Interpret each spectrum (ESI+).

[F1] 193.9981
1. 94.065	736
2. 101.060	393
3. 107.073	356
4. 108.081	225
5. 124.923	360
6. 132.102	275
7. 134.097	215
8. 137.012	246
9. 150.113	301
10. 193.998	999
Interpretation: Not annotated. Retention 0.3 min.

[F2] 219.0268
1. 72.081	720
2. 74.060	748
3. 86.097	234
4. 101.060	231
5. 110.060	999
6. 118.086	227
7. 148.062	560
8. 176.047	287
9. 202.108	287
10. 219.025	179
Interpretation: Low-mass fragments fit 74.060 C3H8NO+. Retention 0.3 min.

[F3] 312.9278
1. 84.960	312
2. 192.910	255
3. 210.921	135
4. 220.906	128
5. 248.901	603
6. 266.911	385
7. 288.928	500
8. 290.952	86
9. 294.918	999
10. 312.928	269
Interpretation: Likely inorganic or metal-containing ion. Retention 0.2 min.

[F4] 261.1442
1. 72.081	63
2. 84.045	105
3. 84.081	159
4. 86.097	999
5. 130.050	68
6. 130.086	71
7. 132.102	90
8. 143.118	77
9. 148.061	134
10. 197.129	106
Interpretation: C11H21N2O5+; most likely C11H20N2O5 as [M+H]+. No structure assigned. Class: Carboxylic acids and derivatives. This scan alone may not settle the call. Retention 0.4 min.
Fragment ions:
  197.129 = C10H17N2O2+ loss of CH2O2 + H2O
  148.061 = C5H10NO4+
  143.118 = C7H15N2O+
  132.102 = C6H14NO2+
  130.086 = C6H12NO2+
  130.050 = C5H8NO3+
  86.097 = C5H12N+
  84.081 = C5H10N+
  84.045 = C4H6NO+
  72.081 = C4H10N+
Ranked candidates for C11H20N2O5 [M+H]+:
  Glu-Leu, CC(C)CC(NC(=O)C(N)CCC(=O)O)C(=O)O 17%
  glutamylisoleucine, CCC(C)C(NC(=O)C(N)CCC(=O)O)C(=O)O 9%
  not listed 74%

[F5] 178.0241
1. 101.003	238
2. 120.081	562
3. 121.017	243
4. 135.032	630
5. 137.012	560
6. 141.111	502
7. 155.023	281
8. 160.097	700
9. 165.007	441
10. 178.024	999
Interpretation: Unknown. Retention 0.3 min.

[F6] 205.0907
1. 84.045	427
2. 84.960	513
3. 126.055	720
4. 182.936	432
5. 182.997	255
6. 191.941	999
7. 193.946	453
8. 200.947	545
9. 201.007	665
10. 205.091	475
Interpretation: No annotation. Retention 0.2 min.

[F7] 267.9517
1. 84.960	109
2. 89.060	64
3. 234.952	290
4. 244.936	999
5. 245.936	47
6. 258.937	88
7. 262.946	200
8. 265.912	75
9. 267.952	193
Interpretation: Likely inorganic or metal-containing ion. Retention 0.2 min.

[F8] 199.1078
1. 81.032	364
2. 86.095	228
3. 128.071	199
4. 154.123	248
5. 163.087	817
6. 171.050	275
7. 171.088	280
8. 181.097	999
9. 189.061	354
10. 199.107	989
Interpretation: C9H15N2O3+; most likely C9H14N2O3 as [M+H]+. No structure assigned. Retention 0.4 min.
Fragment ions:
  199.107 = C9H15N2O3+ (precursor)
  181.097 = C9H13N2O2+ loss of H2O
  163.087 = C9H11N2O+ loss of 2 H2O
  128.071 = C6H10NO2+ loss of C3H5NO
Ranked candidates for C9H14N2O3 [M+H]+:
  2-Methyl-3-(2',3',4'-trihydroxybutyl)pyrazine, Cc1nccnc1CC(O)C(O)CO 8%
  4-(6-methylpyrazin-2-yl)butane-1,2,3-triol, Cc1cncc(CC(O)C(O)CO)n1 4%
  not listed 88%

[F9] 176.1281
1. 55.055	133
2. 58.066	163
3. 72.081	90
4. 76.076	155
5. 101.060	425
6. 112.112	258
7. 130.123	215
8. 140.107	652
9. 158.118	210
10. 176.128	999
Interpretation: Tentatively 5-(2-hydroxypropylamino)pentanoic acid, CC(O)CNCCCCC(=O)O (C8H17NO3, [M+H]+). Retention 0.4 min.
Fragment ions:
  176.128 = C8H18NO3+ (precursor)
  158.118 = C8H16NO2+ loss of H2O
  140.107 = C8H14NO+ loss of 2 H2O
  130.123 = C7H16NO+ loss of CH2O2
  112.112 = C7H14N+ loss of CH2O2 + H2O
  101.060 = C5H9O2+ loss of C3H9NO
  76.076 = C3H10NO+
  72.081 = C4H10N+
  58.066 = C3H8N+
  55.055 = C4H7+
Ranked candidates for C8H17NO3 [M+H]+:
  5-(2-hydroxypropylamino)pentanoic acid, CC(O)CNCCCCC(=O)O 64%
  not listed 36%

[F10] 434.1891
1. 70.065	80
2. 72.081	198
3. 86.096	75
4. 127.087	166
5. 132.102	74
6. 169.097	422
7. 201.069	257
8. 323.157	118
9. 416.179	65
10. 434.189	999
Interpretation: C17H32N5O4S2+; most likely C17H31N5O4S2 as [M+H]+. No structure assigned. Class: Carboxylic acids and derivatives. Retention 0.4 min.
Fragment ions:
  434.189 = C17H32N5O4S2+ (precursor)
  416.179 = C17H30N5O3S2+ loss of H2O
  323.157 = C12H27N4O2S2+
  169.097 = C8H13N2O2+
  132.102 = C6H14NO2+
  127.087 = C6H11N2O+
  86.096 = C5H12N+
  72.081 = C4H10N+
  70.065 = C4H8N+

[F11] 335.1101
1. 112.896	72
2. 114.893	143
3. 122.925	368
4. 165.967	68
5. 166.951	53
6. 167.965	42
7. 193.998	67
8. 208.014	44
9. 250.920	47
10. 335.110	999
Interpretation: Ion formula probably C15H20NaO7+. Another ion of the same compound would help confirm this. Retention 0.3 min.

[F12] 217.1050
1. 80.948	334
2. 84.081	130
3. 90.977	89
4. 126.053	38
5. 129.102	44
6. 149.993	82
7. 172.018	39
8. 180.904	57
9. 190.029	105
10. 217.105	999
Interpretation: Likely inorganic or metal-containing ion. This scan alone may not settle the call. Retention 0.2 min.

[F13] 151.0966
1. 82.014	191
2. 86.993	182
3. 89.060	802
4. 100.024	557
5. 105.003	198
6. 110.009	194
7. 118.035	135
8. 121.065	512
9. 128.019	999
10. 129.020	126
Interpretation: Ion formula C6H15O4+; adduct and structure open. Much of the strong signal is not assigned to this ion. Retention 0.4 min.

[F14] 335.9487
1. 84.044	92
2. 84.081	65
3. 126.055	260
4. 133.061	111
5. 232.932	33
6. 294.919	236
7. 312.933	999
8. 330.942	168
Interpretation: Likely inorganic or metal-containing ion. This scan alone may not settle the call. Retention 0.2 min.

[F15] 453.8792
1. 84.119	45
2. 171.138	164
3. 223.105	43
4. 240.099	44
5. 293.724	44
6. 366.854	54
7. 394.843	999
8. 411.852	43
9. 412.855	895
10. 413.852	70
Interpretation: Likely inorganic or metal-containing ion. Retention 0.2 min.

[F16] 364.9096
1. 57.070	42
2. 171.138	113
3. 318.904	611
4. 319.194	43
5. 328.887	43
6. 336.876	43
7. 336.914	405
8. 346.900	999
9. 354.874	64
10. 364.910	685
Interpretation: Likely inorganic or metal-containing ion. Retention 0.2 min.

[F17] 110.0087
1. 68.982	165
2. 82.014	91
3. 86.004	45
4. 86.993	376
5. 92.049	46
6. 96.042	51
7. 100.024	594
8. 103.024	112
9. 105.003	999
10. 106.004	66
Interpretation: Likely magnesium adduct ion: MgC3H4NO2+. Retention 0.4 min.

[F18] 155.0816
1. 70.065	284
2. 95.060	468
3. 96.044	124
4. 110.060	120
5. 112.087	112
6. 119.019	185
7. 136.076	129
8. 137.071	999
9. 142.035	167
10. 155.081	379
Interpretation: C7H11N2O2+; most likely C7H10N2O2 as [M+H]+. No structure assigned. Retention 0.4 min.
Fragment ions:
  155.081 = C7H11N2O2+ (precursor)
  137.071 = C7H9N2O+ loss of H2O
  110.060 = C6H8NO+ loss of CH3NO
  96.044 = C5H6NO+ loss of C2H5NO
  95.060 = C5H7N2+ loss of C2H4O2
  70.065 = C4H8N+ loss of C3H3NO2

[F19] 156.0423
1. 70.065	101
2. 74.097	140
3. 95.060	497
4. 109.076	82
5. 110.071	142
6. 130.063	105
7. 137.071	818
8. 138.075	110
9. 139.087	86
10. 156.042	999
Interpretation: Ion formula probably C3H11NO4P+. The call may need more than this one scan. Retention 0.3 min.

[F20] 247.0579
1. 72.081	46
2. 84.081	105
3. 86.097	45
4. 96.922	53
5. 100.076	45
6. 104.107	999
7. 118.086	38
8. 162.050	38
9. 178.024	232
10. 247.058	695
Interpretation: Low-mass fragments fit 84.081 C5H10N+. Retention 0.3 min.

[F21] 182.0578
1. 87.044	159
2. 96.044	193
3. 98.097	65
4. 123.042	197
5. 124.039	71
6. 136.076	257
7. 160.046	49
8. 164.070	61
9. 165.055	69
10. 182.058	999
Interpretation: Ion formula probably C7H13KNO2+. Another ion of the same compound would help confirm this. Retention 0.3 min.

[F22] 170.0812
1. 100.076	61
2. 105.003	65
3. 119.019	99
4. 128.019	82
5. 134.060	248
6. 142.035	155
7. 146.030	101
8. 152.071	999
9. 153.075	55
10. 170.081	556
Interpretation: C8H12NO3+; most likely C8H11NO3 as [M+H]+. No structure assigned. This scan alone may not settle the call. Retention 0.3 min.
Fragment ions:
  170.081 = C8H12NO3+ (precursor)
  152.071 = C8H10NO2+ loss of H2O
  134.060 = C8H8NO+ loss of 2 H2O
  100.076 = C5H10NO+ loss of C3H2O2

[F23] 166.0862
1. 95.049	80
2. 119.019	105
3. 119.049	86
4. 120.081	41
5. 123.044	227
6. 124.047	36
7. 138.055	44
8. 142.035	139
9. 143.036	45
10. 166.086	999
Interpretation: C9H12NO2+; most likely C9H11NO2 as [M+H]+. No structure assigned. Retention 0.4 min.
Fragment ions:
  166.086 = C9H12NO2+ (precursor)
  138.055 = C7H8NO2+ loss of C2H4
  123.044 = C7H7O2+ loss of C2H5N
  120.081 = C8H10N+ loss of CH2O2
  119.049 = C8H7O+ loss of CH5NO
  95.049 = C6H7O+ loss of C3H5NO
Ranked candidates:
  Corbadrine, CC(N)C(O)c1ccc(O)c(O)c1 as [M+H-H2O]+ 11%
  7-(aminomethyl)bicyclo[4.2.0]octa-1,3,5-triene-3,4-diol, NCC1Cc2cc(O)c(O)cc21 as [M+H]+ 3%
  not listed 86%

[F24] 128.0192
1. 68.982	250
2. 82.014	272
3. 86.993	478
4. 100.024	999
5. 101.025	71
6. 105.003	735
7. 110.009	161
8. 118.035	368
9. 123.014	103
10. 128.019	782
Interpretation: Likely magnesium adduct ion: MgC3H6NO3+. Retention 0.3 min.

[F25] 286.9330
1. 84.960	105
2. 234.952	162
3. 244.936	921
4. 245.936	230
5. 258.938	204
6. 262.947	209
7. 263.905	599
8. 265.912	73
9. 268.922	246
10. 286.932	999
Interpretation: Likely inorganic or metal-containing ion. Retention 0.2 min.

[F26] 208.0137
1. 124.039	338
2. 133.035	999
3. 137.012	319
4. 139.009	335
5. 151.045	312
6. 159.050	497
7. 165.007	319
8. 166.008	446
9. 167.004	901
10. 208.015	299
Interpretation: Likely inorganic or metal-containing ion. This scan alone may not settle the call. Retention 0.3 min.

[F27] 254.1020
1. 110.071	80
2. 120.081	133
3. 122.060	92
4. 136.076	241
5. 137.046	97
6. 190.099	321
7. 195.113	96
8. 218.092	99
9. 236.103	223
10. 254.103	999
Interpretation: Ion formula probably C12H16NO5+. Retention 0.4 min.

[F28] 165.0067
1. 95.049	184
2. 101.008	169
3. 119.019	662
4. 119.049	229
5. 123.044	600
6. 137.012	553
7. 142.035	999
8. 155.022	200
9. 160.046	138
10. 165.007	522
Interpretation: Ion formula probably C5H6KN2O2+. Possibly formed in the source. Much of the strong signal is not assigned to this ion. Retention 0.3 min.

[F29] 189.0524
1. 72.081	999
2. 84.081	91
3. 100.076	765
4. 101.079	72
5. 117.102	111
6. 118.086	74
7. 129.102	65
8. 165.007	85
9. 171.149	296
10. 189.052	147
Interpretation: Low-mass fragments fit 84.081 C5H10N+, 72.081 C4H10N+. Retention 0.3 min.

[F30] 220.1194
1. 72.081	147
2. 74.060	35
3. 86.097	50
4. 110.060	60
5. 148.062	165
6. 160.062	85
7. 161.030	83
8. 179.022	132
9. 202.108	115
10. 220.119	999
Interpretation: Ion formula probably C10H14N5O+. Class: Imidazopyrimidines. Retention 0.3 min.
Fragment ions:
  220.119 = C10H14N5O+ (precursor)
  202.108 = C10H12N5+ loss of H2O
  160.062 = C7H6N5+ loss of C3H8O
  148.062 = C6H6N5+ loss of C4H8O
  110.060 = C6H8NO+
  74.060 = C3H8NO+
  72.081 = C4H10N+
Ranked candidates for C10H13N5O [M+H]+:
  Zeatin, CC(=CCNc1nc[nH]c2ncnc1-2)CO 35%
  CC1(CCc2nc(N)c3[nH]cnc3n2)CO1 (in silico) 3%
  not listed 62%

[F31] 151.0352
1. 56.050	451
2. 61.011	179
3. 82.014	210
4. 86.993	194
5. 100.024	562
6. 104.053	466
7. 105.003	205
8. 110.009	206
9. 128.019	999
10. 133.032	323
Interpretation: Likely magnesium adduct ion: MgC5H7N2O2+. This scan alone may not settle the call. Retention 0.3 min.

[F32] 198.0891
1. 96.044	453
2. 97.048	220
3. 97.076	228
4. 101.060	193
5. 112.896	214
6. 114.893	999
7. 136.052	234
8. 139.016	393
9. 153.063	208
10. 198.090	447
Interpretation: Ion formula C8H17KNO2+; adduct and structure open. Another ion of the same compound would help confirm this. Retention 0.3 min.

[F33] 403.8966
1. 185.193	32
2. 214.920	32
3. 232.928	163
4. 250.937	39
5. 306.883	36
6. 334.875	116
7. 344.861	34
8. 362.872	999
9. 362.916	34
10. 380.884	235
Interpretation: Likely inorganic or metal-containing ion. Retention 0.2 min.

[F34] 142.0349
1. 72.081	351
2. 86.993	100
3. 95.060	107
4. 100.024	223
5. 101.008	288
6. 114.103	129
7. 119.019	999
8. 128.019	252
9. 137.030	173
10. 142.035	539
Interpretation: Losses from the precursor: C2H2O to 100.024. Retention 0.3 min.

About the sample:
Organism: Homo sapiens
Instrument: Q Exactive
Study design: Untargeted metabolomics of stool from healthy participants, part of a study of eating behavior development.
Material: stool
Method: C18 RP-UHPLC, Q Exactive, positive mode
Extract: ethanol-water (9:1)
Clinical group: healthy
Dataset: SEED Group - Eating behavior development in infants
Keywords: Metabolomics
